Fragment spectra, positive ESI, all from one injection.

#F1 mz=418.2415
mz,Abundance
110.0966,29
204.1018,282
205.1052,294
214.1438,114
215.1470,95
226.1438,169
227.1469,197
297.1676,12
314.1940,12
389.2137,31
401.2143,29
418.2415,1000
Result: Ion formula C23H33N2O5+; adduct and structure open. What was isolated is the M+1 isotope of that ion. Eluted at 246 s.

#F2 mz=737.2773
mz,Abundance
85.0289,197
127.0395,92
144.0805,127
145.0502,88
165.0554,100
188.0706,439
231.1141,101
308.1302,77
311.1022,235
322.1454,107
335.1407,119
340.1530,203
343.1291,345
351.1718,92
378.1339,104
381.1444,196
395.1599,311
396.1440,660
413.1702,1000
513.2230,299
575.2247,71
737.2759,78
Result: Losses from the precursor: C12H20O10 to 413.1702. Small ions: 144.0805 C10H10N+, 127.0395 C6H7O3+, 85.0289 C4H5O2+. Candidate ion formulas, none certain: C34H45N2O16+ (100% of fragment height). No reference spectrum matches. Eluted at 260 s.

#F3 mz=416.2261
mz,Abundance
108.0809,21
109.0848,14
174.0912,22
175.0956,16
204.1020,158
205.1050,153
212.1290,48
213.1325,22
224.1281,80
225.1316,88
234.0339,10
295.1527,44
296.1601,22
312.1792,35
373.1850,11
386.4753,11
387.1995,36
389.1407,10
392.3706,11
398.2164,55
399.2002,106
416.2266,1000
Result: Ion formula C23H31N2O5+; adduct and structure open. What was isolated is the M+1 isotope of that ion. Eluted at 260 s.

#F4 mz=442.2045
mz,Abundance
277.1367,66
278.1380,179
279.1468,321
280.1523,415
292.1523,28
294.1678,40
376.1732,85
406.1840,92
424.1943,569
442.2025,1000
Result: Ion formula C24H29N2O6+; adduct and structure open. What was isolated is the M+1 isotope of that ion. Eluted at 281 s.

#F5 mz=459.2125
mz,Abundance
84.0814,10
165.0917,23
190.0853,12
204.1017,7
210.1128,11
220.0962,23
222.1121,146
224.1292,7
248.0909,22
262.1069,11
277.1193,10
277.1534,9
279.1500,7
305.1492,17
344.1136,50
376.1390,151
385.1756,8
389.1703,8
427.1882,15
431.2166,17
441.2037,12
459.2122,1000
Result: Ion formula probably C24H31N2O7+. Eluted at 291 s.
Peaks: m/z 84.0814 C5H10N+ | m/z 165.0917 C10H13O2+ | m/z 204.1017 C12H14NO2+ | m/z 210.1128 C11H16NO3+ | m/z 220.0962 C12H14NO3+ | m/z 222.1121 C12H16NO3+ | m/z 224.1292 C12H18NO3+ | m/z 248.0909 C13H14NO4+ | m/z 262.1069 C14H16NO4+ | m/z 277.1193 C14H17N2O4+ | m/z 279.1500 C18H19N2O+ | m/z 305.1492 C16H21N2O4+ | m/z 344.1136 C18H18NO6+ | m/z 376.1390 C19H22NO7+ loss of C5H9N | m/z 385.1756 C21H25N2O5+ loss of C3H6O2 | m/z 389.1703 C20H25N2O6+ loss of C4H6O | m/z 427.1882 C23H27N2O6+ loss of CH4O | m/z 431.2166 C23H31N2O6+ loss of CO | m/z 441.2037 C24H29N2O6+ loss of H2O | m/z 459.2122 C24H31N2O7+ precursor
Ranked candidates for C24H30N2O7 [M+H]+: dihydrokopsingine, COC(=O)N1c2c(OC)cccc2C23CCN4CCCC5(CCC12C(O)(C(=O)OC)C5O)C43: 0.04 | COc1ccc(CCNC(=O)C(O)C(O)C2=NCCc3cc(OC)c(OC)cc32)cc1OC: 0.04 | COC(=O)C1CC23CCC14N(C(=O)OC)c1ccccc1C4(C(=O)OC)CCN2CCC3O: 0.03 | COc1cc(C2C(C)=NN(C(C)=O)C2c2cc(OC)c(OC)c(OC)c2)cc(OC)c1OC: 0.03 | not listed: 0.86

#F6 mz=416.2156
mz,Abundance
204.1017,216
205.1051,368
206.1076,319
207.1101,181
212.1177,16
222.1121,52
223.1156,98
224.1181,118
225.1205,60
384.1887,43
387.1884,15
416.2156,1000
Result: Losses from the precursor: CH4O to 384.1887. Candidate ion formulas, none certain: C20H31N3NaO5+ (94% of fragment height). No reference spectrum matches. Eluted at 294 s.

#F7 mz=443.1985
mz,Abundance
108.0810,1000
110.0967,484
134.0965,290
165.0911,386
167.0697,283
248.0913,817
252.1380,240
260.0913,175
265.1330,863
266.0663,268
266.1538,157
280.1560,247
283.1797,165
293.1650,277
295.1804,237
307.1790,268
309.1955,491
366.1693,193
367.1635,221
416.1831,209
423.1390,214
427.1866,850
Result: Small ions: 134.0965 C9H12N+, 110.0967 C7H12N+, 108.0810 C7H10N+. No confident formula. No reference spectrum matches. Eluted at 297 s.

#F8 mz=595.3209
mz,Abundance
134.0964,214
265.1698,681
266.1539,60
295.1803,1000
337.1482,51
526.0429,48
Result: Small ions: 134.0964 C9H12N+. Candidate ion formulas, none certain: C30H47N2O10+ (87% of fragment height). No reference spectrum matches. Eluted at 304 s.

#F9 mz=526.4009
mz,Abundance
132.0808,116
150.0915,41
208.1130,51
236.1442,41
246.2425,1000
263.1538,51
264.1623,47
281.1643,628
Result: Small ions: 132.0808 C9H10N+. Candidate ion formulas, none certain: C32H52N3O3+ (75% of fragment height). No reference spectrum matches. Eluted at 307 s.

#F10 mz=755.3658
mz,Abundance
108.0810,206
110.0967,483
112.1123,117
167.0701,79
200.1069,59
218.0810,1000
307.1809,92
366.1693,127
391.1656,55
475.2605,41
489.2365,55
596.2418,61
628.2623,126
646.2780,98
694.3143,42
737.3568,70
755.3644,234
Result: Small ions: 112.1123 C7H14N+, 110.0967 C7H12N+, 108.0810 C7H10N+. Candidate ion formulas, none certain: C42H51N4O9+ (92% of fragment height). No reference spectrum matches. Eluted at 312 s.

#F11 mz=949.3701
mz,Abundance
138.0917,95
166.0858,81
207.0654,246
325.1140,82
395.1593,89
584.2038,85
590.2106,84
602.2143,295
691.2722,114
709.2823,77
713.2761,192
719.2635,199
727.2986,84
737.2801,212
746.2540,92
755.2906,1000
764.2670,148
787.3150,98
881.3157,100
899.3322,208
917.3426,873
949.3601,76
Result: Losses from the precursor: CH4O to 917.3426. Small ions: 138.0917 C8H12NO+. No confident formula. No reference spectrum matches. Eluted at 314 s.

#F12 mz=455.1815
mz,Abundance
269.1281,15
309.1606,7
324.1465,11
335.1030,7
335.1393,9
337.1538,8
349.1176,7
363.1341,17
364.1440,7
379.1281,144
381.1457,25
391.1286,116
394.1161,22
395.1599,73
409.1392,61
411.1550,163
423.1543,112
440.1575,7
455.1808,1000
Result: C24H27N2O7+; most likely C24H26N2O7 as [M+H]+. No structure assigned. Eluted at 317 s.
Peaks: m/z 269.1281 C16H17N2O2+ | m/z 309.1606 C19H21N2O2+ | m/z 335.1030 C19H15N2O4+ | m/z 335.1393 C20H19N2O3+ | m/z 337.1538 C20H21N2O3+ | m/z 349.1176 C20H17N2O4+ | m/z 363.1341 C21H19N2O4+ loss of C3H8O3 | m/z 379.1281 C21H19N2O5+ loss of C3H8O2 | m/z 381.1457 C21H21N2O5+ loss of C3H6O2 | m/z 391.1286 C22H19N2O5+ loss of C2H8O2 | m/z 394.1161 C21H18N2O6+• | m/z 395.1599 C22H23N2O5+ loss of C2H4O2 | m/z 409.1392 C22H21N2O6+ loss of C2H6O | m/z 411.1550 C22H23N2O6+ loss of C2H4O | m/z 423.1543 C23H23N2O6+ loss of CH4O | m/z 455.1808 C24H27N2O7+ precursor

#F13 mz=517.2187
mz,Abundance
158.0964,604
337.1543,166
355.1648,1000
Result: Ion formula probably C26H33N2O9+. Eluted at 318 s.
Peaks: m/z 158.0964 C11H12N+ | m/z 337.1543 C20H21N2O3+ | m/z 355.1648 C20H23N2O4+

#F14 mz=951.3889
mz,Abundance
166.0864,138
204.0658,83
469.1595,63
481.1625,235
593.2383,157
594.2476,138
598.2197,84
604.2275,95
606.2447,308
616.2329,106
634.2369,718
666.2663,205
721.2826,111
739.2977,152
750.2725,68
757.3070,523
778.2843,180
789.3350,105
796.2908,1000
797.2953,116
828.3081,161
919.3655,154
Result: Ion formula probably C47H59N4O17+. Another ion of the same compound would help confirm this. Eluted at 322 s.
Peaks: m/z 166.0864 C9H12NO2+ | m/z 204.0658 C11H10NO3+ | m/z 598.2197 C33H32N3O8+ | m/z 604.2275 C32H34N3O9+ | m/z 606.2447 C32H36N3O9+ | m/z 666.2663 C34H40N3O11+ | m/z 789.3350 C41H49N4O12+ | m/z 796.2908 C39H46N3O15+ | m/z 828.3081 C41H50NO17+ | m/z 919.3655 C46H55N4O16+ loss of CH4O

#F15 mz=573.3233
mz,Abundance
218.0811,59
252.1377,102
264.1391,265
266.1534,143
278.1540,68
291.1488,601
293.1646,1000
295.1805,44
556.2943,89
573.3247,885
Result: Ion formula probably C29H49O11+. This scan alone may not settle the call. Some main peaks are unassigned, so the spectrum may be mixed. Eluted at 322 s.

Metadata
Organism or sample type: Ochrosia elliptica
Acquired on: Orbitrap Fusion
Material: leaf
Setting: botanical garden, adult live plants
Data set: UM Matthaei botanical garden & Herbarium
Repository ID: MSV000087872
